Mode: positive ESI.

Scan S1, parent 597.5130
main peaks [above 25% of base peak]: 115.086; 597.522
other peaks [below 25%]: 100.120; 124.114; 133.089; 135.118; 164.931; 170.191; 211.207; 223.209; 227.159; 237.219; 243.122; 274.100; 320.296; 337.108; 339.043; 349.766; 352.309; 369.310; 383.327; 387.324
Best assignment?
Low-mass fragments fit 170.191 C11H24N+, 115.086 C5H11N2O+. Retention 7.3 min.

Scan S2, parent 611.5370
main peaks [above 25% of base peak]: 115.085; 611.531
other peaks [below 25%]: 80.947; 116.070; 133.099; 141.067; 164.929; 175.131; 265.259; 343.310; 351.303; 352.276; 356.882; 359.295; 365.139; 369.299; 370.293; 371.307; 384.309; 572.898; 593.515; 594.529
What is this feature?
Low-mass fragments fit 116.070 C5H10NO2+. Retention 7.7 min.

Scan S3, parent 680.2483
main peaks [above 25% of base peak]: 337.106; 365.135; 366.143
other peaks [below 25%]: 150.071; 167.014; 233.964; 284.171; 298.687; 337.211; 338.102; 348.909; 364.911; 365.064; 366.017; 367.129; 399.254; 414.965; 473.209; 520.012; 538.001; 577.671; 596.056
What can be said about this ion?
Ion formula probably C35H35N8O5S+. What was isolated is the M+1 isotope of that ion. Retention 4.4 min.

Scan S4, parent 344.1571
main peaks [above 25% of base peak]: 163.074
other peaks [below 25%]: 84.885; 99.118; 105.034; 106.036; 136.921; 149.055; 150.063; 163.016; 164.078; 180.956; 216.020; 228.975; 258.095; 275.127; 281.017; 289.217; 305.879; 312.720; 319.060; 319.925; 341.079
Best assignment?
[M+H]+ of C20H22O5; best candidate, uncertain: Di(propylene glycol) dibenzoate, CC(COCC(C)OC(=O)c1ccccc1)OC(=O)c1ccccc1. Likely class: Benzene and substituted derivatives. What was isolated is the M+1 isotope of that ion. Retention 3.5 min.

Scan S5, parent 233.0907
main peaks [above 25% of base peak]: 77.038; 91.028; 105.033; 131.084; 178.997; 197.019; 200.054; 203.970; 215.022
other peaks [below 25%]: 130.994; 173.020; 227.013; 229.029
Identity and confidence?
Low-mass fragments fit 91.028 C5H3N2+, 77.038 C6H5+. Retention 4.0 min.

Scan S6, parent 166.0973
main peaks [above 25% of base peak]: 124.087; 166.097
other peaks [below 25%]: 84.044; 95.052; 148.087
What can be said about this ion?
Mass differences fit C2H2O to 124.087. Peaks explained: 148.087 C8H10N3+, 124.087 C6H10N3+, 84.044 C4H6NO+. C8H12N3O+; most likely C8H11N3O as [M+H]+. No structure assigned. Retention 7.4 min.
Chance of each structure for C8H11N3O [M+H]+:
0.05 N-(2,4-diaminophenyl)acetamide, CC(=O)Nc1ccc(N)cc1N
0.04 CC(=O)Nc1cc(C)cc(N)n1 (in silico)
0.03 CC(=O)Nc1ccc(C)c(N)n1 (in silico)
0.03 CC(=O)Nc1nc(N)ccc1C (in silico)
0.85 other

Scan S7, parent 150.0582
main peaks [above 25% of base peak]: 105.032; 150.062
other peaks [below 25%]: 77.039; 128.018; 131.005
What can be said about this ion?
Ion formula probably C5H12NO2S+. Retention 4.2 min.

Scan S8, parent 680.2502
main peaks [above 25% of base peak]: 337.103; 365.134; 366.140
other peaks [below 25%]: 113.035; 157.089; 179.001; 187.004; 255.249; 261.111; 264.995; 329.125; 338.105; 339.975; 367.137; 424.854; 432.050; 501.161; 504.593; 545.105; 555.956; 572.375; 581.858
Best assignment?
Ion formula probably C35H35N8O5S+. What was isolated is the M+1 isotope of that ion. Retention 3.4 min.

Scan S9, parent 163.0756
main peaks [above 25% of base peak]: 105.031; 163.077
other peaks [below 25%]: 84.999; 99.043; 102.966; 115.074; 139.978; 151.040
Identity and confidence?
Ion formula probably C10H11O2+. Retention 2.7 min.

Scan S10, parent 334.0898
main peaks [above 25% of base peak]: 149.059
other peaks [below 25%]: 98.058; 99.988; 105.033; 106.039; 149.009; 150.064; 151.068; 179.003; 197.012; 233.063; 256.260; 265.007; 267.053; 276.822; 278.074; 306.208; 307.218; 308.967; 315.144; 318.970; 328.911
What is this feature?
Formula candidates: C14H17NNaO7+ (52% of fragment height). Retention 3.6 min.

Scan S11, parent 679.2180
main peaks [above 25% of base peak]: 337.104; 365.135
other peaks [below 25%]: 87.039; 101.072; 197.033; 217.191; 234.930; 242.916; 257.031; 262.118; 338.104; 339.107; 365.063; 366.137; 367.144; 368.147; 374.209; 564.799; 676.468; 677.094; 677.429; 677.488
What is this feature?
Formula candidates: C27H39N2O18+ (73% of fragment height). Retention 7.2 min.

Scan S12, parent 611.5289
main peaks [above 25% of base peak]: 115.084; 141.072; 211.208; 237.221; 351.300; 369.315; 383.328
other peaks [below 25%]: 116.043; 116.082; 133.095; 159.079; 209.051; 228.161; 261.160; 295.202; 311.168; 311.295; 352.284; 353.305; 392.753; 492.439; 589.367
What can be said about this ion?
Low-mass fragments fit 116.082 C4H10N3O+. Retention 7.8 min.

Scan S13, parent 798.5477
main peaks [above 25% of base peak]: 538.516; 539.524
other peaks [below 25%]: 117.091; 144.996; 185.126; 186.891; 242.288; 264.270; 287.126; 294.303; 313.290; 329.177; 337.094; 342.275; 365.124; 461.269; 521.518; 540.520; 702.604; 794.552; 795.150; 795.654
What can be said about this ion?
A weak lead: PI-Cer 34:0;O3, C40H80NO12P, [M+H]+. Retention 7.7 min.

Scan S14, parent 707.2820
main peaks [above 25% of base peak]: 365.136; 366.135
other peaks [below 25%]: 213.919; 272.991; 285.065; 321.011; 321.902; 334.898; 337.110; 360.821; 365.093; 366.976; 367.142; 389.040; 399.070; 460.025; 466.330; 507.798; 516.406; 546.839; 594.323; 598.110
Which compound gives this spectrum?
[2M+Na]+ of C20H22O5; a weak lead is Di(propylene glycol) dibenzoate, CC(COCC(C)OC(=O)c1ccccc1)OC(=O)c1ccccc1 or something close to it. Another ion of the same compound would help confirm this. Retention 3.2 min.

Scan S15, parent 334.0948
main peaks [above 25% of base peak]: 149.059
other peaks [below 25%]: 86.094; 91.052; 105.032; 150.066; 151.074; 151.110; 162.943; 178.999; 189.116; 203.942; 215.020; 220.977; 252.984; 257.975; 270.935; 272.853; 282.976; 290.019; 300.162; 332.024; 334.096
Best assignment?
Formula candidates: C16H17ClN3O3+ (50% of fragment height). Retention 5.0 min.

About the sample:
MS platform: maXis
Study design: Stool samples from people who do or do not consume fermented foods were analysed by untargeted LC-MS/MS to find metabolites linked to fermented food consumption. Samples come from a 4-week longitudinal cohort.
Run type: blank
Title: Danone fermentation study
MassIVE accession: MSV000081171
